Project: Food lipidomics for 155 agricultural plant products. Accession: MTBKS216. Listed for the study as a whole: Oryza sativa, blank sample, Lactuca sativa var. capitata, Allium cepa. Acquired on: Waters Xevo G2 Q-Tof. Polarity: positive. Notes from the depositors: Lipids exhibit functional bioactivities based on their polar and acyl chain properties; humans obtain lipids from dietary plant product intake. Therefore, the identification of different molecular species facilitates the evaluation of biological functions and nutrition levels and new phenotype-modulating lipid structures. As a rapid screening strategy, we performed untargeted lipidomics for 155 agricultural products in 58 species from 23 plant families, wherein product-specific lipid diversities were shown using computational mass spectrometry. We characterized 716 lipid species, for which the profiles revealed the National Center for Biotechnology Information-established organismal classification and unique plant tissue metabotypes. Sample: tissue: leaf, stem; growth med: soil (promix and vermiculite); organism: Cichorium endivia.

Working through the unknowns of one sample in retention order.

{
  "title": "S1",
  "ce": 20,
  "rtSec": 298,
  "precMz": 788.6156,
  "ions": [[184.0729, 100, "C5H15NO4P+"], [185.0771, 7], [788.6176, 21, "C44H87NO8P+ precursor"]]
}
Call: Probably PC 36:1, C44H86NO8P, as [M+H]+.

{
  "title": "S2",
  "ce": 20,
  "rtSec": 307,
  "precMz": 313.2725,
  "ions": [[121.1012, 88, "C9H13+ (loss of C10H24O3)"], [123.1116, 100], [258.2566, 83]]
}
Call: The ion is C19H37O3+. Possibly formed in the source.

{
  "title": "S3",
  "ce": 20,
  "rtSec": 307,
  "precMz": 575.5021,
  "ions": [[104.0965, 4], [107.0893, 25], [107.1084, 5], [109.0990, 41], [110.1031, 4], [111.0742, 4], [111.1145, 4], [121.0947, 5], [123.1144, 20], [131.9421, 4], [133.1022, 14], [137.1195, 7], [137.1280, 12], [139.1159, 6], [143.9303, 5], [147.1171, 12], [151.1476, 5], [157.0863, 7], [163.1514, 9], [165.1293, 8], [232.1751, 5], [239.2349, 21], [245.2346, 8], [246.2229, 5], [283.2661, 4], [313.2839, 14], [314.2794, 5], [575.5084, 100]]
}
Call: Ion formula probably C37H67O4+. This scan alone may not settle the call.

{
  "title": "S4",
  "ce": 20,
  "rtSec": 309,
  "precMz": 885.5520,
  "ions": [[327.0987, 2], [519.2386, 3], [547.2358, 94, "C33H31N4O4+"], [548.2382, 28], [549.2384, 4, "C34H33N2O5+"], [579.2625, 10, "C34H35N4O5+"], [580.2641, 4], [606.2460, 21], [607.2543, 100, "C35H35N4O6+"], [608.2596, 41], [609.2640, 9], [857.5577, 12, "C54H73N4O5+ (loss of CO)"], [858.5658, 6], [885.5510, 93, "C55H73N4O6+ precursor"]]
}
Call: Ion C55H73N4O6+, likely [M+H]+ of C55H72N4O6; structure open. Likely class: Tetrapyrroles and derivatives.
Structure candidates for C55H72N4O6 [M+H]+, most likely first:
  0.30 C=CC1=C(C)C2=NC1=CC1=NC(=C(CC)C1=CO)C=c1[nH]c3c(c1C)C(=O)C(C(=O)OC)C=3C1=NC(=C2)C(C)C1CCC(=O)OCC=C(C)CCCC(C)CCCC(C)CCCC(C)C
  0.07 C=CC1=C(C)C2=NC1=CC1=NC(=CC3=NC4=C(C5=NC(=C2)C(C)C5CCC(=O)OCC=C(C)CCCC(C)CCCC(C)CCCC(C)C)C(O)(C(=O)OC)C(=O)C4=C3C)C(CC)=C1C
  0.04 C=CC1=C2C=C3N=C(C=c4[nH]c5c(c4C)C(=O)C(C(=O)OC)C=5C4=NC(=CC(=N2)C1=CO)C(C)C4CCC(=O)OCC=C(C)CCCC(C)CCCC(C)CCCC(C)C)C(CC)=C3C
  0.59 not listed

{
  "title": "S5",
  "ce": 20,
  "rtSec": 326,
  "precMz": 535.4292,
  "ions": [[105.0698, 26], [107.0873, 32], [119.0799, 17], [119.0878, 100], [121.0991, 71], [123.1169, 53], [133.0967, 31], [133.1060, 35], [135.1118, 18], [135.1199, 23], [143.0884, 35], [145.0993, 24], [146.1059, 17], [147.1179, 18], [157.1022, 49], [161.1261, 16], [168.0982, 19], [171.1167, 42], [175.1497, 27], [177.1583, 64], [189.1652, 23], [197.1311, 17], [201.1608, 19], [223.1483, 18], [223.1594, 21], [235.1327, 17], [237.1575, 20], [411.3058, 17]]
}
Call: Ion formula probably C40H55+. Much of the strong signal is not assigned to this ion.

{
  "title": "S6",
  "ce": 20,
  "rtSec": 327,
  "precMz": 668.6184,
  "ions": [[105.0667, 3], [121.1018, 3], [238.2431, 3], [245.2181, 4], [250.2492, 4], [262.2527, 30, "C18H32N+"], [263.2379, 13, "C18H31O+"], [263.2631, 8], [280.0381, 3], [280.2631, 42, "C18H34NO+"], [281.2665, 4], [281.2838, 3], [298.2717, 9, "C18H36NO2+"], [299.2753, 4], [370.3760, 4], [614.5095, 3], [614.5844, 9, "C41H76NO2+ (loss of 3 H2O)"], [615.5961, 3], [632.5921, 13, "C41H78NO3+ (loss of 2 H2O)"], [632.6182, 5], [633.6055, 8], [638.1959, 8], [650.6078, 100, "C41H80NO4+ (loss of H2O)"], [651.1042, 4], [651.5442, 8], [651.6030, 38], [651.6422, 8], [668.6154, 35, "C41H82NO5+ precursor"]]
}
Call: Tentatively the lipid Cer 41:1;O4 (C41H81NO5, [M+H]+).

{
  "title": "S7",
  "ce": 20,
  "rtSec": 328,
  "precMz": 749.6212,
  "ions": [[107.0843, 17, "C8H11+"], [109.0962, 17], [121.1003, 17, "C9H13+"], [123.1236, 12], [135.1185, 25, "C10H15+"], [137.1322, 14, "C10H17+"], [151.0767, 94, "C9H11O2+"], [152.0809, 26], [157.1000, 10, "C12H13+"], [161.1323, 14, "C12H17+"], [175.1481, 8, "C13H19+"], [187.1548, 9], [191.1075, 70, "C12H15O2+"], [205.1207, 35, "C13H17O2+"], [227.1762, 15], [243.2123, 19, "C18H27+"], [257.2221, 20], [285.1686, 12], [299.2704, 9, "C22H35+"], [393.2794, 9, "C27H37O2+"], [420.3140, 9], [423.3894, 10], [437.3408, 19, "C30H45O2+"], [529.3796, 10], [545.4014, 32], [569.4359, 14, "C40H57O2+ (loss of C13H24)"], [586.5140, 12], [749.6175, 100, "C53H81O2+ precursor"]]
}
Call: Ion formula probably C53H81O2+. This scan alone may not settle the call.
Structure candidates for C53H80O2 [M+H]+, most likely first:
  0.31 Plastoquinone, CC(C)=CCCC(C)=CCCC(C)=CCCC(C)=CCCC(C)=CCCC(C)=CCCC(C)=CCCC(C)=CCCC(C)=CCC1=CC(=O)C(C)=C(C)C1=O
  0.06 CC(C)=CCCC(C)=CCCC(C)=CCCC(C)=CCCC(C)=CCCC=C(C)CCC(C)=CCCC(C)=CCCC(C)=CCC1=CC(=O)C(C)=C(C)C1=O
  0.04 CC(C)=CCCC(C)=CCCC(C)=CCCC(C)=CCCC(C)=CCCC(C)=CCCC(C)=CCCC(C)=CCCC(C)=CCCC1=CC(=O)C=C(C)C1=O
  0.59 not listed

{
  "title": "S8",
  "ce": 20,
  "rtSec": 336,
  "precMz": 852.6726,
  "ions": [[109.0983, 8], [125.1298, 8], [135.1200, 11], [147.1139, 17], [149.1367, 8], [161.1388, 18], [175.1406, 29], [184.0751, 20, "C12H10NO+"], [189.1593, 8], [189.1683, 14], [203.1777, 12, "C15H23+"], [204.1797, 11], [243.2128, 13, "C18H27+"], [255.2067, 37], [257.2161, 31], [261.2430, 10, "C15H33O3+"], [273.2240, 48, "C19H29O+"], [280.2235, 14], [283.2523, 21], [297.2593, 25, "C22H33+"], [311.2441, 20], [315.2465, 14], [395.3561, 94], [395.3701, 47, "C29H47+"], [396.3629, 10, "C28H46N+"], [397.3750, 97], [397.3937, 100], [398.3806, 9]]
}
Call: Ion formula probably C53H90NO7+. This scan alone may not settle the call.

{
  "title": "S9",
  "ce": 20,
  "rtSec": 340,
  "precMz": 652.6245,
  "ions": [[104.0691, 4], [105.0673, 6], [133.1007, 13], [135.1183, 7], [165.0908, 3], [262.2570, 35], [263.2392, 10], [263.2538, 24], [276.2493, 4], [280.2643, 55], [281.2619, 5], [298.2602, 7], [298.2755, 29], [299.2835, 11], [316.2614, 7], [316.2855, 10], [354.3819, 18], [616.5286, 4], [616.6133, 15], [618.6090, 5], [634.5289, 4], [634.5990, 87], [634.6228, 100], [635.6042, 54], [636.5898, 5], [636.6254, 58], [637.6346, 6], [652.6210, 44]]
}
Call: Ion formula probably C41H82NO4+.

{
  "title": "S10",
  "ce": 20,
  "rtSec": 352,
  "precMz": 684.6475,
  "ions": [[111.1230, 2], [147.9208, 3], [151.1647, 2], [252.2674, 9, "C17H34N+"], [253.2785, 5], [254.2809, 4], [264.2689, 31, "C18H34N+"], [265.2454, 4], [265.2585, 21], [266.2718, 3], [270.2872, 4], [282.2780, 89, "C18H36NO+"], [283.2688, 7], [283.2853, 21], [300.2925, 17, "C18H38NO2+"], [301.2901, 10, "C22H37+"], [384.3762, 3], [613.6178, 3], [648.6266, 19, "C42H82NO3+ (loss of 2 H2O)"], [649.6245, 5], [650.6299, 4], [666.6399, 100, "C42H84NO4+ (loss of H2O)"], [667.6395, 51], [668.6566, 5], [684.6525, 33, "C42H86NO5+ precursor"]]
}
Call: Tentatively the lipid Cer 42:0;O4 (C42H85NO5, [M+H]+).

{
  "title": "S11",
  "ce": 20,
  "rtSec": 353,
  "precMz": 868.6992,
  "ions": [[109.1008, 9, "C8H13+"], [121.1022, 7, "C9H13+"], [123.1162, 7, "C9H15+"], [137.1312, 8, "C10H17+"], [149.1299, 9], [173.1324, 9, "C13H17+"], [174.1188, 10], [175.1000, 9], [184.0694, 13], [184.0769, 15, "C12H10NO+"], [189.1679, 10], [191.1776, 8, "C14H23+"], [203.1788, 6, "C15H23+"], [257.2239, 12, "C19H29+"], [271.2404, 25, "C20H31+"], [353.2731, 10], [371.2608, 14], [389.2723, 19], [407.2769, 36], [409.3791, 100, "C30H49+"], [409.3987, 45], [410.3708, 9], [410.3896, 14], [425.2954, 15], [533.2531, 49], [592.2683, 22], [593.2718, 70], [594.2704, 10]]
}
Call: Ion formula probably C54H94NO7+. This scan alone may not settle the call.
Structure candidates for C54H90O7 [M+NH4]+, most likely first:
  0.05 CCCCCC=CCC=CCCCCCCCCCC(=O)OCC1OC(OC2CCC3(C)C(=CCC4C3CCC3(C)C(C(C)C=CC(C)C(C)C)CCC43)C2)C(O)C(O)C1O
  0.04 CCCCCCC=CCC=CCCCCCCCC(=O)OCC1OC(OC2CCC3(C)C(=CCC4C3CCC3(C)C(C(C)C=CC(CC)C(C)C)CCC43)C2)C(O)C(O)C1O
  0.04 CCC=CCC=CCC=CCCCCCCCCCC(=O)OCC1OC(OC2CCC3(C)C(=CCC4C3CCC3(C)C(C(C)CCC(C)C(C)C)CCC43)C2)C(O)C(O)C1O
  0.87 not listed

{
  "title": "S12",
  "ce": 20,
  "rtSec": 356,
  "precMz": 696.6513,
  "ions": [[119.0861, 5, "C9H11+"], [123.1186, 7, "C9H15+"], [194.1748, 4], [210.2292, 12], [245.2276, 11, "C18H29+"], [250.1159, 4], [250.2536, 7, "C17H32N+"], [250.2660, 5], [262.2515, 57, "C18H32N+"], [263.2305, 6], [263.2514, 10], [264.2560, 6], [280.2651, 38, "C18H34NO+"], [281.2608, 5], [298.2749, 14, "C18H36NO2+"], [299.2607, 4], [299.2717, 4], [299.2906, 7], [398.4040, 7], [642.6276, 9], [660.6325, 31, "C43H82NO3+ (loss of 2 H2O)"], [661.6303, 14], [678.6179, 37], [678.6467, 100, "C43H84NO4+ (loss of H2O)"], [679.6462, 75], [680.6464, 18], [684.2001, 5], [696.6416, 60]]
}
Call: Ion C43H86NO5+, likely [M+H]+ of C43H85NO5; structure open. Likely class: Sphingolipids.

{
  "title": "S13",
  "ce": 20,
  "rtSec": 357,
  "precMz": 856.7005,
  "ions": [[109.1035, 2], [121.1023, 2], [123.1124, 3], [135.1164, 5, "C10H15+"], [147.1129, 3], [147.1202, 4], [149.1316, 3], [161.1284, 5], [161.1362, 4], [163.1482, 2], [175.1490, 5, "C13H19+"], [184.0722, 3], [189.1635, 3], [203.1726, 4], [215.1766, 3], [243.2068, 5], [257.2318, 3], [261.2581, 3], [371.2563, 3], [389.2690, 2], [395.3708, 2], [397.3810, 100, "C29H49+"], [398.3855, 38], [399.3907, 4], [407.2806, 5, "C24H39O5+"]]
}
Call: CCCCCC=CCC=CCCCCCCCC(=O)OCC1OC(OC2CCC3(C)C(=CCC4C3CCC3(C)C(C(C)CCC(CC)C(C)C)CCC43)C2)C(O)C(O)C1O or a close isomer (C53H90O7, [M+NH4]+). Likely class: Steroids and steroid derivatives. This scan alone may not settle the call.
Structure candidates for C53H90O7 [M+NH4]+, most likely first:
  0.26 CCCCCC=CCC=CCCCCCCCC(=O)OCC1OC(OC2CCC3(C)C(=CCC4C3CCC3(C)C(C(C)CCC(CC)C(C)C)CCC43)C2)C(O)C(O)C1O
  0.04 CCCCCCC=CCC=CCCCCCCC(=O)OCC1OC(OC2CCC3(C)C(=CCC4C3CCC3(C)C(C(C)CCC(CC)C(C)C)CCC43)C2)C(O)C(O)C1O
  0.04 CCCCCCC=CCC=CCCCCCCCC(=O)OCC1OC(OC2CCC3(C)C(=CCC4C3CCC3(C)C(C(C)CCC(C)C(C)C)CCC43)C2)C(O)C(O)C1O
  0.66 not listed

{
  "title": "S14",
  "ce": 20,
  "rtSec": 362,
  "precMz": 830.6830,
  "ions": [[109.1015, 6, "C8H13+"], [137.1347, 5], [139.1499, 13, "C10H19+"], [147.1210, 6], [149.1365, 6], [161.1352, 6], [175.1529, 12], [203.1783, 7, "C15H23+"], [239.2318, 16], [239.2421, 10], [255.2136, 34, "C19H27+"], [257.2244, 5, "C19H29+"], [297.2555, 14, "C22H33+"], [311.2781, 11], [383.2821, 8], [395.3652, 67, "C29H47+"], [396.3582, 11], [396.3788, 21], [401.2789, 10], [401.2949, 11], [402.2939, 9], [687.6157, 17, "C41H83O7+ (loss of C10H9N)"], [687.6429, 14], [688.6285, 100, "C44H82NO4+ (loss of C7H10O3)"], [689.6076, 9, "C44H81O5+ (loss of C7H11NO2)"], [689.6361, 26, "C41H85O7+ (loss of C10H7N)"], [690.6464, 6, "C44H84NO4+ (loss of C7H8O3)"], [830.6737, 6]]
}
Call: The ion is C51H92NO7+. Likely class: Steroids and steroid derivatives. This scan alone may not settle the call.

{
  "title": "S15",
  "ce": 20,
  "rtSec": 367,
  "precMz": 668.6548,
  "ions": [[137.1341, 4, "C10H17+"], [198.1880, 3], [264.2458, 5], [264.2691, 38, "C18H34N+"], [265.2512, 5, "C18H33O+"], [265.2740, 13], [270.2822, 8, "C17H36NO+"], [282.2739, 21], [282.2890, 16], [283.2791, 8], [300.2888, 55, "C18H38NO2+"], [301.2877, 3], [301.3053, 4], [318.2834, 4], [318.3047, 7], [368.3847, 9, "C24H50NO+"], [368.3973, 4], [632.6514, 25], [633.6307, 6], [634.6443, 3], [637.8957, 5], [650.6444, 100, "C42H84NO3+ (loss of H2O)"], [651.6401, 37], [652.6416, 9], [652.6648, 6], [653.6434, 3], [666.2016, 4], [668.6589, 47, "C42H86NO4+ precursor"]]
}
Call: Tentatively the lipid Cer 42:0;O3 (C42H85NO4, [M+H]+).
